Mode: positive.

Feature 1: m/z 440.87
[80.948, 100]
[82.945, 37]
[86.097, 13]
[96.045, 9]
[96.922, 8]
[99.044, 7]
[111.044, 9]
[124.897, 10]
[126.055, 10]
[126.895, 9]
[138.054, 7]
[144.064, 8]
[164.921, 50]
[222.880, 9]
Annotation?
Small ions: 86.097 C5H12N+. No confident formula. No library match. Retention 0.6 min.

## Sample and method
Source given for the study: environmental samples
Instrument: Q Exactive
Preparation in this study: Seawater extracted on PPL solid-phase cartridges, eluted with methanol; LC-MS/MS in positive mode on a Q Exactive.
Study design: Non-targeted LC-MS/MS of solid-phase (PPL) extracted dissolved organic matter from marine water sampled in a bay. The runs are samples of different extraction volumes plus many blanks; no treatment comparison is designed.
Material: seawater dissolved organic matter
Extract: PPL solid-phase extraction
Method: positive mode
Study: Marine DOM Hawaii K-Bay Survey
MassIVE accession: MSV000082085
